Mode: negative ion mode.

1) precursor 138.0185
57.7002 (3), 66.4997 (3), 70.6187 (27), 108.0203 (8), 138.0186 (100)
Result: Likely inorganic or metal-containing ion. This scan alone may not settle the call. RT 14.1 min. Energy setting: 21.5.

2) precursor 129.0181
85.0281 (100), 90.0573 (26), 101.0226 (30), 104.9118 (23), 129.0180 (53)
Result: Likely inorganic or metal-containing ion. This scan alone may not settle the call. The spectrum may be mixed. RT 14.1 min. Energy setting: 21.5.

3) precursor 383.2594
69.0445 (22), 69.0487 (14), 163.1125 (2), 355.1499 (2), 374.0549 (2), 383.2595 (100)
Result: The ion is C25H35O3-. This scan alone may not settle the call. RT 14.1 min. Energy setting: 21.5.

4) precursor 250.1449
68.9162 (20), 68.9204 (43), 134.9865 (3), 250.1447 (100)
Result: Likely inorganic or metal-containing ion. This scan alone may not settle the call. RT 14.1 min. Energy setting: 21.5.

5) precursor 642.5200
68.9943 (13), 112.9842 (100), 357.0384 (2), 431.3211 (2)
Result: Likely inorganic or metal-containing ion. RT 14.1 min. Energy setting: 21.5.

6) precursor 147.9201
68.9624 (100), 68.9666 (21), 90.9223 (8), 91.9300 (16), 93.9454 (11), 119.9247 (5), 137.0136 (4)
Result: Likely inorganic or metal-containing ion. RT 14.1 min. Energy setting: 21.5.

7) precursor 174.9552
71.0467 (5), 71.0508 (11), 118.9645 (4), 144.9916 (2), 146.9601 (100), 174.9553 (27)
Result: Likely inorganic or metal-containing ion. This scan alone may not settle the call. RT 14.2 min. Energy setting: 21.5.

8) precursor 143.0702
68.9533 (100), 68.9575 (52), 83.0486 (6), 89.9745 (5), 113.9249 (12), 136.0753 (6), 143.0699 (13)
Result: Likely inorganic or metal-containing ion. This scan alone may not settle the call. The spectrum may be mixed. RT 14.2 min. Energy setting: 21.5.

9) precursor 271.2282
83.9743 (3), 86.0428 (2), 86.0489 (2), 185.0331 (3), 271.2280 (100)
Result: Best ion formula, uncertain: C16H31O3-. RT 14.2 min. Energy setting: 21.5.

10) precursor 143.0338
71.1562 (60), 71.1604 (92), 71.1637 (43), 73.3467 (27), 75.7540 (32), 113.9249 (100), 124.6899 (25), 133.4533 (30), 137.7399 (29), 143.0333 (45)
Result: Likely inorganic or metal-containing ion. This scan alone may not settle the call. The spectrum may be mixed. RT 14.2 min. Energy setting: 21.5.

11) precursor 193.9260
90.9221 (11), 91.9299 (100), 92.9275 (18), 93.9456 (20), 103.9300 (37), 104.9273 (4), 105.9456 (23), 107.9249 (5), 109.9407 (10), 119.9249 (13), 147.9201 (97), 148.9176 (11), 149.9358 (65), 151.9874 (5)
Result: Likely inorganic or metal-containing ion. RT 14.2 min. Energy setting: 21.5.

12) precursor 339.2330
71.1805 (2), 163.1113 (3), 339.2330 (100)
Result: The ion is C23H31O2-. This scan alone may not settle the call. RT 14.2 min. Energy setting: 21.5.

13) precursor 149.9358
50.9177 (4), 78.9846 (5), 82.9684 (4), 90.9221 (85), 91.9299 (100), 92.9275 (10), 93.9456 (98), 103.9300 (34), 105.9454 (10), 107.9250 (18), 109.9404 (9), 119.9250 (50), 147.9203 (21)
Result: Likely inorganic or metal-containing ion. RT 14.2 min. Energy setting: 21.5.

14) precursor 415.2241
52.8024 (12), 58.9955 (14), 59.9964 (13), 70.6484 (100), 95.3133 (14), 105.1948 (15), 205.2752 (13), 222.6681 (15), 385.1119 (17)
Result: Best ion formula, uncertain: C23H31N2O5-. Much of the strong signal is not assigned to this ion. RT 14.2 min. Energy setting: 21.5.

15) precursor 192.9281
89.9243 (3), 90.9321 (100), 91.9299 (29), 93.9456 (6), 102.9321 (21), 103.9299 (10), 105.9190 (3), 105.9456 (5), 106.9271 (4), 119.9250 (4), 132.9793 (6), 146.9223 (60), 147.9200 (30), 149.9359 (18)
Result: Likely inorganic or metal-containing ion. RT 14.2 min. Energy setting: 21.5.

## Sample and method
Species: Solanum lycopersicum
Instrument: Thermo Q Exactive Plus Orbitrap
Preparation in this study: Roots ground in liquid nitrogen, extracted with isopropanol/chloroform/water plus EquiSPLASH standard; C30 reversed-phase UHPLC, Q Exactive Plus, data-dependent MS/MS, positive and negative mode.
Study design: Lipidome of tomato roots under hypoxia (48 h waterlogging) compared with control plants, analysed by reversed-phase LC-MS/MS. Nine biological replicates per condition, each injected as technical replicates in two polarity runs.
Sample: material: roots; extract: isopropanol/chloroform/methanol lipid extraction; treatment: control (no waterlogging); method: C30 reversed phase, negative mode; strain: Moneymaker
Study: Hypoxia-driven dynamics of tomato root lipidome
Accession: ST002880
